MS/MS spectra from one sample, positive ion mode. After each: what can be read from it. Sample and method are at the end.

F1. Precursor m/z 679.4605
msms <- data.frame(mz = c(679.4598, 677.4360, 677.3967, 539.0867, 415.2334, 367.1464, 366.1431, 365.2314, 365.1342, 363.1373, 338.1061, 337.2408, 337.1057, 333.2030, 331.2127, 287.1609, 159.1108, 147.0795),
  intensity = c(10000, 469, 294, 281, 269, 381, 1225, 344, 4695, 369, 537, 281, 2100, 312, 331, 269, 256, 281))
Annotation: Ion formula probably C33H68NaO12+. This ion alone may not settle the call. RT = 5.2 min

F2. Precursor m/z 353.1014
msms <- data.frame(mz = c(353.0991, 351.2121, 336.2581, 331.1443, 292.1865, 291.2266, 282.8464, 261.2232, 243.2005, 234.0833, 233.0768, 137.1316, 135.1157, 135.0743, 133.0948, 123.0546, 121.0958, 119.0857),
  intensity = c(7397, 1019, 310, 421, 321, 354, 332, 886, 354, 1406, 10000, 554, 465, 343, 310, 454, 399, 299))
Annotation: Ion C18H18NaO6+, likely [M+Na]+ of C18H18O6; structure open. This scan alone may not settle the call. RT = 5.4 min.
Possible structures for C18H18O6 [M+Na]+ (probability): O=C(OCCOCCOC(=O)c1ccccc1O)c1ccccc1 (in silico) 16%; none of these 84%
Peak assignments: 353.0991 = precursor; 233.0768 = C11H14NaO4+ (loss of C7H4O2); 135.1157 = C10H15+

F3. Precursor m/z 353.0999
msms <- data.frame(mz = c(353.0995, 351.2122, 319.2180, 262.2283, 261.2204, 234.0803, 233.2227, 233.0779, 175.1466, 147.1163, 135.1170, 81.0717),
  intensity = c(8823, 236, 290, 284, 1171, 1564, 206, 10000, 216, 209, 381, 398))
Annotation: Ion C18H18NaO6+, likely [M+Na]+ of C18H18O6; structure open. This scan alone may not settle the call. RT = 5.4 min.
Possible structures for C18H18O6 [M+Na]+ (probability): O=C(OCCOCCOC(=O)c1ccccc1O)c1ccccc1 (in silico) 18%; none of these 82%
Peak assignments: 353.0995 = precursor; 233.0779 = C11H14NaO4+ (loss of C7H4O2)

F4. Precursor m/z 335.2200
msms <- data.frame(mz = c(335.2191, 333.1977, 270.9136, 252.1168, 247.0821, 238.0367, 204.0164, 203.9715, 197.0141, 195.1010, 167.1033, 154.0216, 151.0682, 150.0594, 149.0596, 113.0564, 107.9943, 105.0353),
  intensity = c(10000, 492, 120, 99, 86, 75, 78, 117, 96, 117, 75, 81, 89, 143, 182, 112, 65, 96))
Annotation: Ion formula C18H32NaO4+; adduct and structure open. This scan alone may not settle the call. RT = 5.1 min

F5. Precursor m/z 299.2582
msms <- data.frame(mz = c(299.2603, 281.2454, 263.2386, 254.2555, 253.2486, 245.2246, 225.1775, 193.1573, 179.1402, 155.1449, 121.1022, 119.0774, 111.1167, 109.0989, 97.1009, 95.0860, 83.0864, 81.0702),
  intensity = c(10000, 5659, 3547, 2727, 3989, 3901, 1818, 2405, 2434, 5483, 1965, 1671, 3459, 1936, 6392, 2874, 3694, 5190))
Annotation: Fragments with one fitting formula: 111.1167 C8H15+, 97.1009 C7H13+, 95.0860 C7H11+, 81.0702 C6H9+. Formula: undetermined. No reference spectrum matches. RT = 5.3 min

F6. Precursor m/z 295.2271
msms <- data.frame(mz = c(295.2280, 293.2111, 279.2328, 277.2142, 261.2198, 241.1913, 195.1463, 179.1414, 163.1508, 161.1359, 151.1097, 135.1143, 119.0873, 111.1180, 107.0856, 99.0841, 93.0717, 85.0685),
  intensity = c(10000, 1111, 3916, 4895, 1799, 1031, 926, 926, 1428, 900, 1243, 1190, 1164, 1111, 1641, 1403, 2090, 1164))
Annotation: Ion formula C18H31O3+; adduct and structure open. RT = 5.2 min

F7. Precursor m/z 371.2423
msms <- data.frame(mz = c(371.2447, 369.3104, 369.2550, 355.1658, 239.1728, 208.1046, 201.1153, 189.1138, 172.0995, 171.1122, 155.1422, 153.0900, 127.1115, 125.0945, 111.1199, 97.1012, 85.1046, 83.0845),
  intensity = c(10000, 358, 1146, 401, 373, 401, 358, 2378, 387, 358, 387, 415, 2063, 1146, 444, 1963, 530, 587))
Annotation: Ion formula probably C20H35O6+. This scan alone may not settle the call. RT = 5.4 min

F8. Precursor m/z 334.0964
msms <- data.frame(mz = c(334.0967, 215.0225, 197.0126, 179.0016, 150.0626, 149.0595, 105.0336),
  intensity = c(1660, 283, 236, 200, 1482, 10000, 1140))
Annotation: Formula: undetermined. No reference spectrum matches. RT = 5.3 min

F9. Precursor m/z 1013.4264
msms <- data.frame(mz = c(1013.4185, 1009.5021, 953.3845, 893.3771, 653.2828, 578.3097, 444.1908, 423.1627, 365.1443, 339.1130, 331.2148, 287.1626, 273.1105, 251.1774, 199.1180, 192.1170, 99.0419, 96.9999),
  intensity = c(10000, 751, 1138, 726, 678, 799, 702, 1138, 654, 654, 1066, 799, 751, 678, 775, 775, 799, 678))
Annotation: Ion formula probably C46H70NaO23+. This scan alone may not settle the call. RT = 5.2 min.
Peak assignments: 1013.4185 = precursor; 578.3097 = C31H46O10+•; 365.1443 = C15H25O10+; 99.0419 = C3H8NaO2+

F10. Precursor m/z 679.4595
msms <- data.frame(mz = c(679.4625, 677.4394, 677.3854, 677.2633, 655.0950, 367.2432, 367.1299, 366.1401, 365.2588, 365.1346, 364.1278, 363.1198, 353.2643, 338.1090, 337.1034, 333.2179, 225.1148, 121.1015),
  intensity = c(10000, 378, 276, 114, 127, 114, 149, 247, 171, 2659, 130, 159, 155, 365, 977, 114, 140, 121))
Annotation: Ion formula probably C33H68NaO12+. This ion alone may not settle the call. RT = 5.2 min

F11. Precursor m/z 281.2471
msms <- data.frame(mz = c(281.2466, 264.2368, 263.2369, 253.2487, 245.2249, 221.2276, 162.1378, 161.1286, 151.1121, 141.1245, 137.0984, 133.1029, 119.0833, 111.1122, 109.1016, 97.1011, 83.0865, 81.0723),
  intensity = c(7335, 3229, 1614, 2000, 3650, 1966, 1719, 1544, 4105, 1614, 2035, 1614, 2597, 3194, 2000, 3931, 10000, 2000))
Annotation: Ion formula C18H33O2+; adduct and structure open. RT = 5.4 min

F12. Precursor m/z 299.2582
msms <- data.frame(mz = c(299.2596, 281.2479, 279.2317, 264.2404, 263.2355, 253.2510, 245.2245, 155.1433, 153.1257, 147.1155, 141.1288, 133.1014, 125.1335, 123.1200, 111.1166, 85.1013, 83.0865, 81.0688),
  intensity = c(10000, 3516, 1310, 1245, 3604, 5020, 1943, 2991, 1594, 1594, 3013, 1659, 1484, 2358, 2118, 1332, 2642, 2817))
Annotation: Ion formula C18H35O3+; adduct and structure open. RT = 5.5 min

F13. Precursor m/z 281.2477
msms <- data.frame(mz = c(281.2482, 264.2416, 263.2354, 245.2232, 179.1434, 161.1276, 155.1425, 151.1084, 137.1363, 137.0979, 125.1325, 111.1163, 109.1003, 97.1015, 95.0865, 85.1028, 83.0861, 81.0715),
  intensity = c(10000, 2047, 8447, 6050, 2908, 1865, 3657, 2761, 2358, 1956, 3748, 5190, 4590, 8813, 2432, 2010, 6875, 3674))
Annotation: Ion C18H33O2+, likely [M+H]+ of C18H32O2; structure open. RT = 5.3 min

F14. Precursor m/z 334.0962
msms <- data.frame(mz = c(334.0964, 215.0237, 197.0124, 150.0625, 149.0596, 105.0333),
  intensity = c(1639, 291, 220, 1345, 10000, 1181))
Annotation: Formula: undetermined. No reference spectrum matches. RT = 5.3 min

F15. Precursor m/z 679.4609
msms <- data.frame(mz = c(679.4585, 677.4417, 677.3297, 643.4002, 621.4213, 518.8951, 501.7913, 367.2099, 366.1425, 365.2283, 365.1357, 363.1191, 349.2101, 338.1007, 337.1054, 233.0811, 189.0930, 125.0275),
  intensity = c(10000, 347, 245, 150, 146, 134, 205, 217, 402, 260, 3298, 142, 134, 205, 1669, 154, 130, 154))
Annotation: Ion formula probably C33H68NaO12+. This ion alone may not settle the call. RT = 5.2 min

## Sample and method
Source: Homo sapiens
Mass spectrometer: maXis
Material: feces
Project: Danone fermentation study
Accession: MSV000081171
